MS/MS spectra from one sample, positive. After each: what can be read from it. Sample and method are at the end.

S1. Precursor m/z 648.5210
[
85.0644 (13) (C5H9O+)
91.0522 (12)
97.0614 (22)
125.1313 (14) (C9H17+)
147.0763 (6)
184.0939 (15)
256.1218 (32)
267.2115 (20) (C20H27+)
269.2298 (9)
279.2336 (15)
285.2189 (6)
313.2743 (5) (C19H37O3+)
317.2129 (24)
335.2608 (81) (C24H33N+•)
351.2509 (8) (C21H35O4+)
353.2682 (41) (C21H37O4+)
364.2897 (11)
365.3038 (16) (C23H41O3+)
367.1990 (6)
588.1755 (21)
613.4793 (100) (C39H65O5+ loss of H2O + NH3)
631.4873 (23)
]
Ion formula probably C39H70NO6+. A better scan would help confirm this. Confidence 0.79. RT = 5.5 min

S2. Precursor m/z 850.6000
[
86.0973 (5) (C5H12N+)
135.0763 (2)
184.0726 (37) (C5H15NO4P+)
185.0728 (9)
445.3557 (2)
453.1640 (5)
577.5272 (2)
588.2794 (2)
650.4692 (3)
666.4462 (4) (C37H65NO7P+)
667.4128 (2)
667.4617 (5)
765.5566 (6)
791.4497 (10)
832.5814 (29) (C48H83NO8P+ loss of H2O)
833.6031 (4)
848.5280 (7)
850.5914 (100) (C48H85NO9P+ (precursor))
]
A weak lead: PC 40:6;O, C48H84NO9P, [M+H]+. Confidence 0.59. RT = 5.6 min

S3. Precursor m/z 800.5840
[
83.0858 (3) (C6H11+)
86.0960 (6) (C5H12N+)
183.1347 (3)
184.0720 (50) (C5H15NO4P+)
185.0756 (7)
339.2911 (2)
341.0193 (6)
451.3007 (6)
478.3311 (3) (C24H49NO6P+)
563.0728 (3)
617.4494 (3)
741.4439 (18)
742.4476 (6)
742.6360 (3)
800.5761 (100) (C44H83NO9P+ (precursor))
]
A weak lead: PC 36:3;O, C44H82NO9P, [M+H]+. Confidence 0.53. RT = 5.6 min

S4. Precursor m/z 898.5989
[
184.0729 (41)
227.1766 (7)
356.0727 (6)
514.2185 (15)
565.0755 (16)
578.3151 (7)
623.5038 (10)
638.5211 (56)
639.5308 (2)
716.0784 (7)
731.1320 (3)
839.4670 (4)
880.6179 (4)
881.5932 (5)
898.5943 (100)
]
Ion formula probably C52H85NO9P+. A better scan would help confirm this. RT = 5.6 min

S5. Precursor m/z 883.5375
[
243.2102 (4) (C18H27+)
283.0186 (11) (C6H13NaO9P+)
293.2229 (3)
313.2687 (4)
445.1143 (6)
601.5195 (3)
623.5052 (5)
624.4979 (7)
801.5236 (7)
883.5300 (100) (C45H81NaO13P+ (precursor))
]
C45H81NaO13P+; most likely C45H81O13P as [M+Na]+. No structure assigned. Confidence 0.75. RT = 5.7 min

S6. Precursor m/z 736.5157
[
104.1054 (7)
107.0835 (6)
147.1145 (7)
184.0702 (7)
512.1791 (12)
595.4695 (100) (C32H68O7P+)
596.4741 (11)
631.0668 (5)
678.4995 (9)
736.5258 (41)
]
Ion formula probably C38H75NO10P+. Confidence 0.54. RT = 5.8 min

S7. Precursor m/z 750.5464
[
184.0737 (57) (C5H15NO4P+)
277.1748 (4)
429.0800 (4)
431.0692 (4)
624.5118 (6) (C37H71NO4P+)
733.5146 (3) (C43H74O7P+ loss of NH3)
750.5388 (100) (C43H77NO7P+ (precursor))
]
Ion formula probably C43H77NO7P+. Confidence 0.75. RT = 5.8 min

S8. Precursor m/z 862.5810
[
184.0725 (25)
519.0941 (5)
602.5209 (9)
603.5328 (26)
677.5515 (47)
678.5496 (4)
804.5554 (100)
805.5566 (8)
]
A weak lead: PC 40:9;O, C48H78NO9P, [M+NH4]+. The selected precursor is its M+1 isotope peak. Confidence 0.52. RT = 5.9 min

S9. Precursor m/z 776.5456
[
86.0948 (10)
119.0851 (9) (C9H11+)
184.0712 (29)
591.5307 (13) (C38H71O4+)
605.5416 (6)
635.5015 (100) (C35H72O7P+)
636.3187 (8)
636.5012 (23)
776.5469 (98) (C41H79NO10P+ (precursor))
]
Ion formula probably C41H79NO10P+. A better scan would help confirm this. Confidence 0.58. RT = 6.1 min

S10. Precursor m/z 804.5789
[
149.1317 (4) (C11H17+)
184.0746 (78) (C12H10NO+)
664.5351 (8)
746.5628 (5)
769.4882 (4)
776.6147 (5)
780.5421 (23)
804.5741 (100) (C43H83NO10P+ (precursor))
]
A weak lead: PS 37:1, C43H82NO10P, [M+H]+. Confidence 0.69. RT = 6.3 min

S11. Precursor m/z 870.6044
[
86.0946 (9)
146.9791 (48)
184.0720 (39)
305.1709 (14) (C16H26NaO4+)
489.0596 (21)
550.3161 (11)
687.5630 (19)
688.5280 (10)
708.6851 (10)
811.5273 (67) (C46H77NaO8P+ loss of C3H9N)
812.5345 (17) (C46H78NaO8P+•)
812.6164 (26)
852.4804 (5)
852.7187 (6)
870.6038 (100) (C49H86NNaO8P+ (precursor))
]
C49H86NNaO8P+; most likely C49H86NO8P as [M+Na]+. No structure assigned. Confidence 0.74. RT = 6.7 min

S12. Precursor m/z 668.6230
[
81.0668 (4)
149.1301 (12)
173.1313 (3) (C13H17+)
202.1652 (5)
257.8982 (3)
283.2619 (16) (C18H35O2+)
311.2943 (48) (C20H39O2+)
339.2891 (10) (C21H39O3+)
586.5125 (7)
668.6202 (100) (C41H82NO5+ (precursor))
]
C41H82NO5+; most likely C41H78O5 as [M+NH4]+. No structure assigned. Confidence 0.75. RT = 6.7 min

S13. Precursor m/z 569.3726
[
147.0805 (15) (C10H11O+)
195.0986 (5) (C9H16NaO3+)
313.2704 (5)
569.3693 (100) (C30H58NaO4S2+ (precursor))
]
Ion formula probably C30H58NaO4S2+. This ion alone may not settle the call. Confidence 0.77. RT = 6.7 min

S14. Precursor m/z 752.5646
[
71.0857 (15) (C5H11+)
119.0849 (24) (C9H11+)
201.1091 (13)
301.2535 (11) (C21H33O+)
361.2702 (25)
362.2790 (27) (C19H41NO3P+)
364.2611 (7)
392.2965 (65) (C27H38NO+)
466.3268 (5) (C23H49NO6P+)
533.1069 (8)
611.5386 (8) (C41H71O3+)
752.5613 (100) (C43H79NO7P+ (precursor))
]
A weak lead: PE O-38:5, C43H78NO7P, [M+H]+. Confidence 0.55. RT = 6.7 min

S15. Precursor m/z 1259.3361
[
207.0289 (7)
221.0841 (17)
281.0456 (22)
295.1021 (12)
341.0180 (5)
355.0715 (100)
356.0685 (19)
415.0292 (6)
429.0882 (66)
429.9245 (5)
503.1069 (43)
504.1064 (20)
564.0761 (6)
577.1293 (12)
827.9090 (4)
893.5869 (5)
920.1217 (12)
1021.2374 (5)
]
Reads as siloxane background ion. Confidence 0.95. RT = 6.8 min

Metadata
Mass spectrometer: 6560 Q-TOF LC/MS
Study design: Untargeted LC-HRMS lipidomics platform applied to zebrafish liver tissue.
This injection: run type: pooled QC
Title: Lipidomics of zebrafish liver tissues
Accession: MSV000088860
